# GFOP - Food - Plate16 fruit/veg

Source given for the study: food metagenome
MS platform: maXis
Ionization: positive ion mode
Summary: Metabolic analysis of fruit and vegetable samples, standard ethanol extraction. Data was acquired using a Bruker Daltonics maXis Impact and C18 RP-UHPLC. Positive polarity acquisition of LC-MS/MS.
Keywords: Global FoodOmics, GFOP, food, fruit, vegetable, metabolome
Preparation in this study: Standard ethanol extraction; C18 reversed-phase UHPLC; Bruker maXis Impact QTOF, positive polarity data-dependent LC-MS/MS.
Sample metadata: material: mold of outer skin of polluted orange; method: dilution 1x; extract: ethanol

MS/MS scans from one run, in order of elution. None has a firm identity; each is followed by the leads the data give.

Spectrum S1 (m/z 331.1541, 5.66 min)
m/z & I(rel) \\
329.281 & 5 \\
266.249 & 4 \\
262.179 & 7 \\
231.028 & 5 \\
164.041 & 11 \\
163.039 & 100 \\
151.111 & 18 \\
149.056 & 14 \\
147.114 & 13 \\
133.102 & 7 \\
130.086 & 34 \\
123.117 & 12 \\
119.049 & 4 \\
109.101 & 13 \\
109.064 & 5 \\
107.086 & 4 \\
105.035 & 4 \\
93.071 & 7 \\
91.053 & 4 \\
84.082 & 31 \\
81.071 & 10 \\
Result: Small ions: 151.111 C10H15O+, 130.086 C6H12NO2+, 123.117 C9H15+, 109.101 C8H13+. Formula: undetermined. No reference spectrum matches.

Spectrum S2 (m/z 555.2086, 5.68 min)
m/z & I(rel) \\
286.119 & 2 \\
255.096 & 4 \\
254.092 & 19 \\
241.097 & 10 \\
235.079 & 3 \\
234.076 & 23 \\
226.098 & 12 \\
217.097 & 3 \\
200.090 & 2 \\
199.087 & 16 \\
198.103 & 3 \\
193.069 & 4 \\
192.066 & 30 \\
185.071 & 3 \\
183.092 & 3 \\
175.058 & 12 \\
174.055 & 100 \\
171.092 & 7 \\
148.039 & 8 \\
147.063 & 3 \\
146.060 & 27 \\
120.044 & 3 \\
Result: Tentative composition C26H35O13+. A better scan would help confirm this. Some main peaks are unassigned, so the spectrum may be mixed.

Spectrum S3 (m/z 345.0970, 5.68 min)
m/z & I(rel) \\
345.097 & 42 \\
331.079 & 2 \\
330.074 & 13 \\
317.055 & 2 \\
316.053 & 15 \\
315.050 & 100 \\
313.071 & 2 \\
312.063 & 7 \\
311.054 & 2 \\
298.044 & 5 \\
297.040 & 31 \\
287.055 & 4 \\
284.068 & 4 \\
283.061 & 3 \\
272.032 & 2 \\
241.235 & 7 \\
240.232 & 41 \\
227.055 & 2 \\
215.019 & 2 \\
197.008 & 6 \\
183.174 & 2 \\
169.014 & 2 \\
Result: Tentatively Xanthomicrol, COc1c(OC)c(O)c2c(=O)cc(-c3ccc(O)cc3)oc2c1OC (C18H16O7, [M+H]+). Likely class: Flavonoids. (p = 0.61).
Assigned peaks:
345.097: C18H17O7+ precursor
330.074: C17H14O7+•
315.050: C16H11O7+ (C2H6 lost)
297.040: C16H9O6+ (C2H8O lost)
197.008: C8H5O6+ (C10H12O lost)
Structure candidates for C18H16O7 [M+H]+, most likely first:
Xanthomicrol, COc1c(OC)c(O)c2c(=O)cc(-c3ccc(O)cc3)oc2c1OC, p=61%
6-hydroxy-2-(4-hydroxyphenyl)-5,7,8-trimethoxychromen-4-one, COc1c(O)c(OC)c2c(=O)cc(-c3ccc(O)cc3)oc2c1OC, p=4%
COc1c(O)c(OC)c2oc(-c3ccc(O)cc3)cc(=O)c2c1OC, p=3%
none of these, p=32%
